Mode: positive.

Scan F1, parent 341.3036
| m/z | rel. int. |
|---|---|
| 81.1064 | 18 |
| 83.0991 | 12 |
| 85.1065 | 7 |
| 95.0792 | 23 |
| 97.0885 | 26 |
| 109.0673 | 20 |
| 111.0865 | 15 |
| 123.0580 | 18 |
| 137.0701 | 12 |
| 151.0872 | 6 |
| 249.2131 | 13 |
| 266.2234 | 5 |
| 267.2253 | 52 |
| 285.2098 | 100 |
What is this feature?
Tentative composition C21H41O3+. A better scan would help confirm this. Some main peaks are unassigned, so the spectrum may be mixed. RT = 1549 s

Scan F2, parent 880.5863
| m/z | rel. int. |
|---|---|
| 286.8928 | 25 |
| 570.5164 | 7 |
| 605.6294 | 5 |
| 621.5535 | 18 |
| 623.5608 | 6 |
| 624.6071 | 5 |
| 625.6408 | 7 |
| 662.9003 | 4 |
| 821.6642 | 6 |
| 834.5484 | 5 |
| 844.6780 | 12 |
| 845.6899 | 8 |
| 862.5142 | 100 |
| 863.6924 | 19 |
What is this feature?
Tentative composition C45H87NO13P+. Some main peaks are unassigned, so the spectrum may be mixed. RT = 1550 s

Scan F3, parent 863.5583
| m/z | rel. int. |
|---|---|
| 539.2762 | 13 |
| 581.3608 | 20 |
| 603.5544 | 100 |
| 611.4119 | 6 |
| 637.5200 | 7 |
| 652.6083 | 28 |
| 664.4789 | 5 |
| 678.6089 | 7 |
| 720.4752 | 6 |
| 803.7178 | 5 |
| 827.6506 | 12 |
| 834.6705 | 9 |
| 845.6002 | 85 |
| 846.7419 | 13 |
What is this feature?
Tentative composition C45H84O13P+. A better scan would help confirm this. Some main peaks are unassigned, so the spectrum may be mixed. RT = 1553 s

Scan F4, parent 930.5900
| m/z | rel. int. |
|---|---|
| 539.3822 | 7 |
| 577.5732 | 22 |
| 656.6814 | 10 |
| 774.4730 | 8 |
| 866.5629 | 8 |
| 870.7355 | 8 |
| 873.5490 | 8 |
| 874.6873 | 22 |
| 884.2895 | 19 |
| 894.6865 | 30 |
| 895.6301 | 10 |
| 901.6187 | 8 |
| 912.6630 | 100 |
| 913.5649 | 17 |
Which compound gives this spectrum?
Tentative composition C49H87NO13P+. What was isolated is the M+2 isotope of that ion. RT = 1554 s

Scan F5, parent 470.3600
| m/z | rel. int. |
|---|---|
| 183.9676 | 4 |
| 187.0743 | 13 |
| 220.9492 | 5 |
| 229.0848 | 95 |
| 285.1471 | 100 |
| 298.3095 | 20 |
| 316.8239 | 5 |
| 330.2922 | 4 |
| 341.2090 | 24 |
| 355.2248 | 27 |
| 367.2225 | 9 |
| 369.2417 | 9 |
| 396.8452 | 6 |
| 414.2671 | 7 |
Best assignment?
Ion formula C30H48NO3+; adduct and structure open. A better scan would help confirm this. (p = 0.93). RT = 1556 s.
Peak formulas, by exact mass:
187.0743: C12H11O2+
229.0848: C14H13O3+
285.1471: C18H21O3+ (C12H27N lost)
298.3095: C19H40NO+ (C11H8O2 lost)
341.2090: C22H29O3+ (C8H19N lost)
355.2248: C23H31O3+ (C7H17N lost)
369.2417: C24H33O3+ (C6H15N lost)

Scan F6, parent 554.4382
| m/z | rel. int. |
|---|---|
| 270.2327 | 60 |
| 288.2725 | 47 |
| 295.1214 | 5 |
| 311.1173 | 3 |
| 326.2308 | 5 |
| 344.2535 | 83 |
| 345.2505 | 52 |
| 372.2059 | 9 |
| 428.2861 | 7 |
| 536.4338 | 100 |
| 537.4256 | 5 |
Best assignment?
Tentative composition C32H60NO6+. A better scan would help confirm this. (p = 0.81). RT = 1559 s.
Peak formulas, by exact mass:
270.2327: C20H30+•
326.2308: C18H32NO4+

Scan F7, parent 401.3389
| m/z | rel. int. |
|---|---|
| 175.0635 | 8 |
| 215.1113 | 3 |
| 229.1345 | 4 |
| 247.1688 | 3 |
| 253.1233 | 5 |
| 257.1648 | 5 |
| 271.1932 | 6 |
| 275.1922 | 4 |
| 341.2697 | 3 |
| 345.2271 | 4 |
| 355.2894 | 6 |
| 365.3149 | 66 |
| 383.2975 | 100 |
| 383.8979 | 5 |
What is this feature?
Ion formula C27H45O2+; adduct and structure open. A better scan would help confirm this. Some main peaks are unassigned, so the spectrum may be mixed. RT = 1561 s

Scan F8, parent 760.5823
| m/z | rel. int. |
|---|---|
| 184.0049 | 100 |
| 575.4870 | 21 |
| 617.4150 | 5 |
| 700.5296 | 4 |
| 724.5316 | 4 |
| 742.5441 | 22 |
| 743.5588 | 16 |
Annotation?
Ion formula C42H83NO8P+; adduct and structure open. A better scan would help confirm this. Some main peaks are unassigned, so the spectrum may be mixed. RT = 1567 s

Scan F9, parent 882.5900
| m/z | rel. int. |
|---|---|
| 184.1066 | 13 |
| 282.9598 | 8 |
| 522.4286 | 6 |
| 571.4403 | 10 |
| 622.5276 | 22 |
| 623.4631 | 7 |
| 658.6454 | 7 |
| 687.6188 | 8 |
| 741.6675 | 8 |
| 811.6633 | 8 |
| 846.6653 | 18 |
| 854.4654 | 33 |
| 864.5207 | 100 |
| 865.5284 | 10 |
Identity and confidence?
Tentative composition C45H87NO13P+. What was isolated is the M+2 isotope of that ion. RT = 1569 s

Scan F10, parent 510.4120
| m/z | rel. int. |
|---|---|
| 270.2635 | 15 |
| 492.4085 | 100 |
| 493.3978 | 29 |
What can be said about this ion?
Tentative composition C30H56NO5+. A better scan would help confirm this. RT = 1572 s

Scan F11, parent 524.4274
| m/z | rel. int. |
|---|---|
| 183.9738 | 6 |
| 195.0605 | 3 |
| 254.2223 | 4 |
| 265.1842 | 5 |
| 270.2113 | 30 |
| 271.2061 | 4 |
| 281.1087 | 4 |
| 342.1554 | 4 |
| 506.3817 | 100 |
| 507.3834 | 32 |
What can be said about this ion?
Tentative composition C31H58NO5+. A better scan would help confirm this. Some main peaks are unassigned, so the spectrum may be mixed. RT = 1573 s

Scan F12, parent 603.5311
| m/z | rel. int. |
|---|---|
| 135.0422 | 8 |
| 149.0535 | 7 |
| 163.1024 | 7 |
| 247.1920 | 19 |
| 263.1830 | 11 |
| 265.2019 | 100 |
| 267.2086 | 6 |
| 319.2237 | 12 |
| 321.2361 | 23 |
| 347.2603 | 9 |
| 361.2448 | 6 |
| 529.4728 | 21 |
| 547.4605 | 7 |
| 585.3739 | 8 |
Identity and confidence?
Tentative composition C39H71O4+. A better scan would help confirm this. RT = 1574 s

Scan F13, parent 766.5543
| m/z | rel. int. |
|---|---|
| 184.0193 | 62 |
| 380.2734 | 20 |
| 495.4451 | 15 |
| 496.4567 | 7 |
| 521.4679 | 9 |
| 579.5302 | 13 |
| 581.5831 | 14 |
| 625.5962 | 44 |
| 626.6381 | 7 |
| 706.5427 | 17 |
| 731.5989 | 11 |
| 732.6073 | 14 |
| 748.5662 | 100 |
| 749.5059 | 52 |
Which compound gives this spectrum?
Tentative composition C40H81NO10P+. Some main peaks are unassigned, so the spectrum may be mixed. RT = 1577 s

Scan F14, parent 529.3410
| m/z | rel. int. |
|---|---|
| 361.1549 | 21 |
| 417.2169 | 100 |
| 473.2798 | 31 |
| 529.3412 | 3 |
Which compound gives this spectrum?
Tentative composition C32H50O4P+. (p = 0.52). RT = 1579 s.
Peak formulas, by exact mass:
361.1549: C20H26O4P+ (C12H24 lost)
417.2169: C24H34O4P+ (C8H16 lost)
473.2798: C28H42O4P+ (C4H8 lost)
529.3412: C32H50O4P+ precursor

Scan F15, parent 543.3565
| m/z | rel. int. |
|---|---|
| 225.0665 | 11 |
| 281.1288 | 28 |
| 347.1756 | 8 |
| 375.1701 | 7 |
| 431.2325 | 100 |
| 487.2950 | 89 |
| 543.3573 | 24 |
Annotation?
Likely formula C33H51O4P ([M+H]+, ion C33H52O4P+). (p = 0.90). RT = 1580 s.
Peak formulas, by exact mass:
225.0665: C11H14O3P+
281.1288: C15H22O3P+
347.1756: C20H28O3P+ (C13H24O lost)
375.1701: C21H28O4P+ (C12H24 lost)
431.2325: C25H36O4P+ (C8H16 lost)
487.2950: C29H44O4P+ (C4H8 lost)
543.3573: C33H52O4P+ precursor

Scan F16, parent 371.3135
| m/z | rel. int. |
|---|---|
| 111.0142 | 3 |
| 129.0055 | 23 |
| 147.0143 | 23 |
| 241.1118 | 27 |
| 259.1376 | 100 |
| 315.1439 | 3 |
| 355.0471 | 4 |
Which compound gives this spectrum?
Ion formula C22H43O4+; adduct and structure open. A better scan would help confirm this. Some main peaks are unassigned, so the spectrum may be mixed. RT = 1584 s

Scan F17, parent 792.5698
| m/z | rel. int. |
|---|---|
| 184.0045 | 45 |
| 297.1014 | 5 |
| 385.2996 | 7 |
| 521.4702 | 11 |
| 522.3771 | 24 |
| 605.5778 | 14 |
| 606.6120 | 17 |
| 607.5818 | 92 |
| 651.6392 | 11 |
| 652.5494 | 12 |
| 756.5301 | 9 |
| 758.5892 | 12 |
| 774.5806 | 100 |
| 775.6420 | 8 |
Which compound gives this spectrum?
Tentative composition C42H83NO10P+. RT = 1587 s

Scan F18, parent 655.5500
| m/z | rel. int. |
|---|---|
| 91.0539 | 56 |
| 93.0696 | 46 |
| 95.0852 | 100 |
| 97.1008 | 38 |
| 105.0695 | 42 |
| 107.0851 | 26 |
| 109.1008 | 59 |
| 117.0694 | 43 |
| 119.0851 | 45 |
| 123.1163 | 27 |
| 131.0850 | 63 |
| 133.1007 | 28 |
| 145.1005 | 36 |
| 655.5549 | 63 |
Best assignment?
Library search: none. Ranked ion formulas (unconfirmed): C39H75O7+, score 0.15. Fragments with one fitting formula: 145.1005 C11H13+, 133.1007 C10H13+, 131.0850 C10H11+, 123.1163 C9H15+, 119.0851 C9H11+, 117.0694 C9H9+, 109.1008 C8H13+, 107.0851 C8H11+, 105.0695 C8H9+, 97.1008 C7H13+, 95.0852 C7H11+, 93.0696 C7H9+, 91.0539 C7H7+. RT = 1595 s

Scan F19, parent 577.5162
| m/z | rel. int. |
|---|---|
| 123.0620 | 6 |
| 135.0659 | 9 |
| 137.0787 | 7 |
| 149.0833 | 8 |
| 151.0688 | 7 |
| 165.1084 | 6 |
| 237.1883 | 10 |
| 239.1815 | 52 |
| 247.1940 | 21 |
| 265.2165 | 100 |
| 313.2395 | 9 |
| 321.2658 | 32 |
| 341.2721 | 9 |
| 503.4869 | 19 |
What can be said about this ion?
Tentative composition C37H69O4+. RT = 1599 s

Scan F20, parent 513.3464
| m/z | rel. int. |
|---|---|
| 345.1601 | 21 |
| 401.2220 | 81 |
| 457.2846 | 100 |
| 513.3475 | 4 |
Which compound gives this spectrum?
Tentative composition C32H50O3P+. (p = 0.72). RT = 1604 s.
Possible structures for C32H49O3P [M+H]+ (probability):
CC(C)COp1oc2c(C(C)(C)C)cc(C(C)(C)C)cc2c2cc(C(C)(C)C)cc(C(C)(C)C)c2o1 0.12
CCCCOp1oc2c(C(C)(C)C)cc(C(C)(C)C)cc2c2cc(C(C)(C)C)cc(C(C)(C)C)c2o1 (in silico) 0.08
CC(C)COp1oc2c(CC(C)C)cc(CC(C)C)cc2c2cc(CC(C)C)cc(CC(C)C)c2o1 0.04
other 0.76
Peak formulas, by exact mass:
345.1601: C20H26O3P+ (C12H24 lost)
401.2220: C24H34O3P+ (C8H16 lost)
457.2846: C28H42O3P+ (C4H8 lost)
513.3475: C32H50O3P+ precursor

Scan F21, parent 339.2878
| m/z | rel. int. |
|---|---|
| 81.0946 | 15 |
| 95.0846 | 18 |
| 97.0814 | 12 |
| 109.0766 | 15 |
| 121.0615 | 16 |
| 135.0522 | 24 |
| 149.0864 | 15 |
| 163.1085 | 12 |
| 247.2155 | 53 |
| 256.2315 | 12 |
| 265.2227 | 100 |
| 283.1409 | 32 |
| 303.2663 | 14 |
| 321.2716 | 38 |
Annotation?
Tentative composition C21H39O3+. Some main peaks are unassigned, so the spectrum may be mixed. RT = 1610 s

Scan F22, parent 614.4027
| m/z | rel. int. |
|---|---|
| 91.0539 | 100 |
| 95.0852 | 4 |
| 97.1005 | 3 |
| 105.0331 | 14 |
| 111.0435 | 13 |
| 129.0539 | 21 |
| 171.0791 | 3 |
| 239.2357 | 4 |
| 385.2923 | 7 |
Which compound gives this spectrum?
Likely formula C36H52O7 ([M+NH4]+, ion C36H56NO7+). (p = 0.86). RT = 1611 s.
Peak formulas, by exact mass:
91.0539: C7H7+
95.0852: C7H11+
105.0331: C7H5O+
111.0435: C6H7O2+
129.0539: C6H9O3+
385.2923: C22H41O5+

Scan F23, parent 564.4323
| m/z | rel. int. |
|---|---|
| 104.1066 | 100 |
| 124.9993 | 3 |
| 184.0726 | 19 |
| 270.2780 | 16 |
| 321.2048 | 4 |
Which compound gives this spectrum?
Likely formula C30H62NO6P ([M+H]+, ion C30H63NO6P+). Likely class: Glycerophospholipids. (p = 0.91). RT = 1611 s.
Peak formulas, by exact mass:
104.1066: C5H14NO+
184.0726: C5H15NO4P+
270.2780: C17H36NO+

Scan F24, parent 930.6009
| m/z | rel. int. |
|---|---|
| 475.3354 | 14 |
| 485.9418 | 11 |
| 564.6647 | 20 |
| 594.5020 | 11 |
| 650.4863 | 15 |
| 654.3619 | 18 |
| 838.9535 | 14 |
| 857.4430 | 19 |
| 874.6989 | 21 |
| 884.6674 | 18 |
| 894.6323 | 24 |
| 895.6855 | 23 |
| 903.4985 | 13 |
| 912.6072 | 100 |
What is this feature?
Tentative composition C49H89NO13P+. Some main peaks are unassigned, so the spectrum may be mixed. RT = 1614 s

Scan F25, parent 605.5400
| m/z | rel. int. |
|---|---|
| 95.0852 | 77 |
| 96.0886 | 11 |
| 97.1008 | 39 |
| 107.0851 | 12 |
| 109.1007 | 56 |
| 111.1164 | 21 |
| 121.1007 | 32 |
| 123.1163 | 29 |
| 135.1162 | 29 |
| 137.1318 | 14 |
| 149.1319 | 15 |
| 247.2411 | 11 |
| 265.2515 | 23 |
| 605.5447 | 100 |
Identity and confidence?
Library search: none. Ranked ion formulas (unconfirmed): C41H69N2O+, score 0.14. Fragments with one fitting formula: 149.1319 C11H17+, 137.1318 C10H17+, 135.1162 C10H15+, 123.1163 C9H15+, 121.1007 C9H13+, 111.1164 C8H15+, 109.1007 C8H13+, 107.0851 C8H11+, 97.1008 C7H13+, 95.0852 C7H11+. RT = 1620 s

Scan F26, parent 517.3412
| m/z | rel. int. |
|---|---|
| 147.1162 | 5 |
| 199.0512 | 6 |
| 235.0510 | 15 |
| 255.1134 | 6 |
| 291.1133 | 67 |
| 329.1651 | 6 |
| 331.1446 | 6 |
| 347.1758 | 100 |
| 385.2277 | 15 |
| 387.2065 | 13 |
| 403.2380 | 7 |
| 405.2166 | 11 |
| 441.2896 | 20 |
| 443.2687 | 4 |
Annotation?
Tentative composition C31H50O4P+. (p = 0.55). RT = 1621 s.
Peak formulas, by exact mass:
147.1162: C11H15+
199.0512: C9H12O3P+
235.0510: C12H12O3P+
255.1134: C13H20O3P+
291.1133: C16H20O3P+
331.1446: C19H24O3P+ (C12H26O lost)
347.1758: C20H28O3P+ (C11H22O lost)
387.2065: C23H32O3P+ (C8H18O lost)
403.2380: C24H36O3P+ (C7H14O lost)
405.2166: C23H34O4P+ (C8H16 lost)

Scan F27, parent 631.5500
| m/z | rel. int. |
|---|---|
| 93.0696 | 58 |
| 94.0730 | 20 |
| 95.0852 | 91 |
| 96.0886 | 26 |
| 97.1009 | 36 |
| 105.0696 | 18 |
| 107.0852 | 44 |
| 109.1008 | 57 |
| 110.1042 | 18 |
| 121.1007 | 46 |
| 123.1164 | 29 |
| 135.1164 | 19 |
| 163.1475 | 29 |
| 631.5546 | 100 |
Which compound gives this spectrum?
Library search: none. Ranked ion formulas (unconfirmed): C37H75O7+, score 0.09. Fragments with one fitting formula: 163.1475 C12H19+, 135.1164 C10H15+, 123.1164 C9H15+, 121.1007 C9H13+, 109.1008 C8H13+, 107.0852 C8H11+, 105.0696 C8H9+, 97.1009 C7H13+, 95.0852 C7H11+, 93.0696 C7H9+. RT = 1629 s

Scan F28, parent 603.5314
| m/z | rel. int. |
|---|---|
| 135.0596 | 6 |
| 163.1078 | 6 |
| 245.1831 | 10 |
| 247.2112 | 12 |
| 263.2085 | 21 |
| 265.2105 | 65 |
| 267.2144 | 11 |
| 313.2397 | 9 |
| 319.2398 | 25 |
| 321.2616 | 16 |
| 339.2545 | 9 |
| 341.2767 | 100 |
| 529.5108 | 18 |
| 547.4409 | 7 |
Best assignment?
Tentative composition C39H71O4+. A better scan would help confirm this. Some main peaks are unassigned, so the spectrum may be mixed. RT = 1636 s

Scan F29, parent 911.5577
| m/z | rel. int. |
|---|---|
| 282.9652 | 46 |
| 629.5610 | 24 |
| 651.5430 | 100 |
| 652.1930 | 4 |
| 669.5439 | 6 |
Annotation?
Probably PI 38:3, C47H85O13P, as [M+Na]+. A better scan would help confirm this. (p = 0.74). RT = 1639 s

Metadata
Sample origin: Homo sapiens
Acquired on: LTQ Orbitrap Velos
Preparation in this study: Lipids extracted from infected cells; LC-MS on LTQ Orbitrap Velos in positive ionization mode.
Sample metadata: dose: MOI 5; material: cells; strain: 2B4; method: lipidomics, positive ionization, LTQ Orbitrap Velos; time: 60 h post-infection; treatment: mock infection
Study: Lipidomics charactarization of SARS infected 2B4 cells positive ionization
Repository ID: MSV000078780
